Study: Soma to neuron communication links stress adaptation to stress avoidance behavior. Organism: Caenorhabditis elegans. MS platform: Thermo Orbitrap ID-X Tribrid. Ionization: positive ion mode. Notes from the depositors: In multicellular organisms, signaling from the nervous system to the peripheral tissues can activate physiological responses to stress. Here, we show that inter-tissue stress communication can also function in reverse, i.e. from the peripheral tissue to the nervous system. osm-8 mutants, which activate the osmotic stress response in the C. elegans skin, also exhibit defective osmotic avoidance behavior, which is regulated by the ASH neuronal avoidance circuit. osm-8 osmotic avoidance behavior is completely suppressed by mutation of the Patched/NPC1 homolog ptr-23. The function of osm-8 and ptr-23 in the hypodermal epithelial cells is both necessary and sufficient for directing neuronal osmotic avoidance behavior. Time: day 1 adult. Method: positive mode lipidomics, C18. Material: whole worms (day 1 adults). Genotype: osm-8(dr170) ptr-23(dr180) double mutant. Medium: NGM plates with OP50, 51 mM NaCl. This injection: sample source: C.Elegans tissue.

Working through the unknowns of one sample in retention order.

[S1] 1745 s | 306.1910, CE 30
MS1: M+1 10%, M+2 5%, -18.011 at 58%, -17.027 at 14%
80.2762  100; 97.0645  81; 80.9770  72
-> Tentative composition C14H28NO6+. A better scan would help confirm this. Some main peaks are unassigned, so the spectrum may be mixed.

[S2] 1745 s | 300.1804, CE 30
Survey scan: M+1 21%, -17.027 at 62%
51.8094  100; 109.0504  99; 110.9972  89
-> Tentative composition C15H26NO5+. A better scan would help confirm this. Some main peaks are unassigned, so the spectrum may be mixed.

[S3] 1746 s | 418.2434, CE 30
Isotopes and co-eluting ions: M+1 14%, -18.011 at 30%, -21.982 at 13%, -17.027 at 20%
74.0965  100 [C4H12N+]; 88.1121  100 [C5H14N+]; 97.0642  69 [C6H9O+]; 99.0437  61 [C5H7O2+]; 198.9210  56; 64.0698  53; 203.8081  44
-> Tentative composition C20H36NO8+. Another ion of the same compound would help confirm this. Estimated probability 0.68.

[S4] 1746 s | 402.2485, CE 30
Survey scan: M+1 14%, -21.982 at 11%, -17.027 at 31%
88.1119  100 [C5H14N+]; 74.0963  46 [C4H12N+]; 181.1368  30; 99.0435  29 [C5H7O2+]; 123.1175  28 [C9H15+]
-> Tentative composition C20H36NO7+. A better scan would help confirm this. Estimated probability 0.77.

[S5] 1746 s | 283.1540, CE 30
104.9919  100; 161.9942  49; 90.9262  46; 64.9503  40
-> Composition C15H23O5+; not identified further. Possibly formed in the source. Some main peaks are unassigned, so the spectrum may be mixed. The spectrum may be mixed.

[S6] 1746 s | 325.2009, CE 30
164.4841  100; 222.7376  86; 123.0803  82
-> Composition C18H29O5+; not identified further. A better scan would help confirm this. Some main peaks are unassigned, so the spectrum may be mixed. The spectrum may be mixed.

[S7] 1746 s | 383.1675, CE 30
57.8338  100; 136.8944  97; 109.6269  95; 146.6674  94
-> Composition C17H28NaO8+; not identified further. Another ion of the same compound would help confirm this. Some main peaks are unassigned, so the spectrum may be mixed. The spectrum may be mixed.

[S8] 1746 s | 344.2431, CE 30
88.1120  100 [C5H14N+]; 118.2662  24; 51.5773  24; 50.5433  23
-> Tentative composition C18H34NO5+. A better scan would help confirm this. Estimated probability 0.90. The spectrum may be mixed.

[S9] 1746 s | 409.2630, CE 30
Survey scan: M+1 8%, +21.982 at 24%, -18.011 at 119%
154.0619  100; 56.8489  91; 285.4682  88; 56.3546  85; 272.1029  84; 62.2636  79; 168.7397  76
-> Tentative composition C19H38NO8+. The selected precursor is its M+1 isotope peak.

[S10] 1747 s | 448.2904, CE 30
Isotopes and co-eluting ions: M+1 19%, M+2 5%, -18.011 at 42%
88.1120  100 [C5H14N+]; 97.0654  23 [C6H9O+]; 99.0437  23 [C5H7O2+]; 123.0807  19 [C8H11O+]; 113.0592  16 [C6H9O2+]; 366.0462  15; 134.8847  15; 192.2177  15; 74.0970  15 [C4H12N+]; 329.9328  14
-> Tentative composition C22H42NO8+. Estimated probability 0.51.

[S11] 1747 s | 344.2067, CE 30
88.1119  100 [C5H14N+]; 66.6095  32; 78.6736  28; 181.2990  27
-> Tentative composition C17H30NO6+. A better scan would help confirm this. Estimated probability 0.83. The spectrum may be mixed.

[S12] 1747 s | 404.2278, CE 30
88.1120  100 [C5H14N+]; 74.0963  44 [C4H12N+]; 269.6418  34; 99.0438  34 [C5H7O2+]; 243.5330  30; 99.1773  30; 331.4476  29
-> Tentative composition C19H34NO8+. A better scan would help confirm this. Estimated probability 0.83. The spectrum may be mixed.

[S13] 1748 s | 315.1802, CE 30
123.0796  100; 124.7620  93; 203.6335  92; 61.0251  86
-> Tentative composition C16H27O6+. Another ion of the same compound would help confirm this. Some main peaks are unassigned, so the spectrum may be mixed. The spectrum may be mixed.

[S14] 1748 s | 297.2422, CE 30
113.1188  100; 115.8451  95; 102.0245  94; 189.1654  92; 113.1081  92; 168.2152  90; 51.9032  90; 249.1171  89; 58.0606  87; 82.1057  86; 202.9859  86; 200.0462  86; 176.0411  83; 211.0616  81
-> Composition C18H33O3+; not identified further. A better scan would help confirm this. Some main peaks are unassigned, so the spectrum may be mixed. The spectrum may be mixed.

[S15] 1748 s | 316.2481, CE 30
111.0441  100 [C6H7O2+]; 88.1120  66 [C5H14N+]; 240.7529  47; 207.0058  42; 141.1341  41
-> Tentative composition C17H34NO4+. Estimated probability 0.83. The spectrum may be mixed.

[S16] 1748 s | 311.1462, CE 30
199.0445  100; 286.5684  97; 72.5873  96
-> Tentative composition C14H24NaO6+. Another ion of the same compound would help confirm this. Some main peaks are unassigned, so the spectrum may be mixed. The spectrum may be mixed.

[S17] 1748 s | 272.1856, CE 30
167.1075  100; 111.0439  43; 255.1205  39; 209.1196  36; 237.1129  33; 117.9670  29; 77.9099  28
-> Tentative composition C14H26NO4+. A better scan would help confirm this. Some main peaks are unassigned, so the spectrum may be mixed. The spectrum may be mixed.

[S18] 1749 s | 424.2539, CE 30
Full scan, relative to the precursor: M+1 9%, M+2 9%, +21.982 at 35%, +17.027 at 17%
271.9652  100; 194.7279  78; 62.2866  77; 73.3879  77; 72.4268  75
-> Tentative composition C19H38NO9+. Another ion of the same compound would help confirm this. Some main peaks are unassigned, so the spectrum may be mixed.

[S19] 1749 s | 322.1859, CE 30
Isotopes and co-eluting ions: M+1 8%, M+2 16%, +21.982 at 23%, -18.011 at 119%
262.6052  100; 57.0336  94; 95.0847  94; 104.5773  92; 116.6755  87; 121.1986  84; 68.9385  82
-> Composition C14H28NO7+; not identified further. A better scan would help confirm this. Some main peaks are unassigned, so the spectrum may be mixed.

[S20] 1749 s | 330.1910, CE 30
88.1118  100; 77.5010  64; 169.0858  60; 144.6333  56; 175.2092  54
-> Composition C16H28NO6+; not identified further. Some main peaks are unassigned, so the spectrum may be mixed. The spectrum may be mixed.

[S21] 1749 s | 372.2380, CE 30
88.1121  100 [C5H14N+]; 97.0647  38 [C6H9O+]; 278.6415  37; 133.2215  37; 170.0657  32 [C4H12NO6+]; 75.3705  30; 64.3214  30
-> Tentative composition C19H34NO6+. Estimated probability 0.88. The spectrum may be mixed.

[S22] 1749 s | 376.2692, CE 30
99.0440  100 [C5H7O2+]; 113.0599  56 [C6H9O2+]; 115.0757  49 [C6H11O2+]; 101.0594  44 [C5H9O2+]; 97.0644  39 [C6H9O+]; 123.0813  38; 174.9110  37; 200.1393  35; 59.0604  35; 270.1894  34; 111.0443  33 [C6H7O2+]; 80.9052  33; 182.0357  32; 55.9263  32
-> Composition C19H38NO6+; not identified further. A better scan would help confirm this. Estimated probability 0.90. The spectrum may be mixed.

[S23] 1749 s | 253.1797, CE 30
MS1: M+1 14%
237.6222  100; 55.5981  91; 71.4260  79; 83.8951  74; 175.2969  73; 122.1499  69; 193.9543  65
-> Tentative composition C15H25O3+. A better scan would help confirm this. Some main peaks are unassigned, so the spectrum may be mixed.

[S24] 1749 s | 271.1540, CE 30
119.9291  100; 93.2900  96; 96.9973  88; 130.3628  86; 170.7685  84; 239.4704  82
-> Tentative composition C14H23O5+. Another ion of the same compound would help confirm this. Some main peaks are unassigned, so the spectrum may be mixed. The spectrum may be mixed.

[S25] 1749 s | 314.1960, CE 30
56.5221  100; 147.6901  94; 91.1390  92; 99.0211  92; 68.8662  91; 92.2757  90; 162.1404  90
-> Tentative composition C16H28NO5+. A better scan would help confirm this. Some main peaks are unassigned, so the spectrum may be mixed. The spectrum may be mixed.

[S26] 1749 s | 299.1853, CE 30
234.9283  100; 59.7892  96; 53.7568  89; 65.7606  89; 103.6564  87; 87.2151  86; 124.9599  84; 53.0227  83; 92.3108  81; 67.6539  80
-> Tentative composition C16H27O5+. Another ion of the same compound would help confirm this. Some main peaks are unassigned, so the spectrum may be mixed. The spectrum may be mixed.

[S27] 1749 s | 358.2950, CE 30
88.1121  100 [C5H14N+]; 74.0965  79 [C4H12N+]; 196.8548  35; 151.1313  32; 59.9154  32; 133.0865  30
-> Tentative composition C20H40NO4+. Estimated probability 0.84. The spectrum may be mixed.

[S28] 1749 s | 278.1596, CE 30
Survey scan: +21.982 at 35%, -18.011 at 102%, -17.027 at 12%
115.0756  100 [C6H11O2+]; 97.0649  78 [C6H9O+]; 243.0597  48; 80.9363  45
-> Tentative composition C12H24NO6+. Estimated probability 0.85.

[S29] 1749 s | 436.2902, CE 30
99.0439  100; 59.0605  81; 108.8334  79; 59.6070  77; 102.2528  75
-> Tentative composition C21H42NO8+. Another ion of the same compound would help confirm this. Some main peaks are unassigned, so the spectrum may be mixed. The spectrum may be mixed.
